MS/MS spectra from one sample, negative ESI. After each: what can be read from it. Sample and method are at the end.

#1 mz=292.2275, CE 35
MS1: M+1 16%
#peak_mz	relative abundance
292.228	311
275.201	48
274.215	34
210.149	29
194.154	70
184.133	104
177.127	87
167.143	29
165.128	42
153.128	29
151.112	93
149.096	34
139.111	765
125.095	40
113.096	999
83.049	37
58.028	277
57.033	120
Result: Composition C18H30NO2-; not identified further. tR 98 s.

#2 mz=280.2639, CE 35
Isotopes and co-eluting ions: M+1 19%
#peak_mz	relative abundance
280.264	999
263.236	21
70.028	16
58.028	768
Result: Composition C18H34NO-; not identified further. tR 87 s.

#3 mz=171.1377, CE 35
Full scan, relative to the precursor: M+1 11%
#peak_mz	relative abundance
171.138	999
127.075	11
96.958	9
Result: Composition C10H19O2-; not identified further. A better scan would help confirm this. tR 98 s.

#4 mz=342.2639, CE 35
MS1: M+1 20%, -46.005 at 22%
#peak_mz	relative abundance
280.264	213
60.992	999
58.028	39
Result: Composition C19H36NO4-; not identified further. Another ion of the same compound would help confirm this. tR 95 s.

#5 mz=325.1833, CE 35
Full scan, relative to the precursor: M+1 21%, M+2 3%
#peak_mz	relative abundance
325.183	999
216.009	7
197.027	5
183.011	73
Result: Composition C18H29O3S-; not identified further. A better scan would help confirm this. tR 90 s.

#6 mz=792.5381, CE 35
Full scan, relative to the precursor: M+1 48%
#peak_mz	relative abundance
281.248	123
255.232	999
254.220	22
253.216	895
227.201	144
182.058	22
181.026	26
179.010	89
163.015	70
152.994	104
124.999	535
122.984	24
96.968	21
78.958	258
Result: [M-H]- of C41H80NO11P; a weak lead is CCCCCCCCCCCCCCCC(=O)OCC(COP(=O)(O)OCCNC(=O)OCCOC)OC(=O)CCCCCCCCCCCCCCC or something close to it. (p = 0.51). tR 87 s.
Peak formulas, by exact mass: m/z 281.248 C18H33O2- | m/z 255.232 C16H31O2- | m/z 253.216 C16H29O2- | m/z 227.201 C14H27O2-
Ranked candidates for C41H80NO11P [M-H]-: 51% CCCCCCCCCCCCCCCC(=O)OCC(COP(=O)(O)OCCNC(=O)OCCOC)OC(=O)CCCCCCCCCCCCCCC | 49% none of these

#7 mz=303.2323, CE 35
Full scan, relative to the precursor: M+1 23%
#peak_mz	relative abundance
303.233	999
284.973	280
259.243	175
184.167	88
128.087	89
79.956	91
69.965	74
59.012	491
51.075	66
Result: Composition C20H31O2-; not identified further. tR 110 s.

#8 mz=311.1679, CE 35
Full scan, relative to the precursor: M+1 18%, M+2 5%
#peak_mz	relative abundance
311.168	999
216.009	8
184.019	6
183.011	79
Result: Best ion formula, uncertain: C17H27O3S-. A better scan would help confirm this. tR 92 s.

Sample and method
Organism or sample type: Mus musculus
Mass spectrometer: Thermo Q Exactive Orbitrap
Time: embryonic day 15
Treatment: 13C-glucose infusion of dam for 3 hours
Health: diabetic pregnancy (hyperglycemic)
Material: fetal brain
Genotype: Akita diabetic dam
Data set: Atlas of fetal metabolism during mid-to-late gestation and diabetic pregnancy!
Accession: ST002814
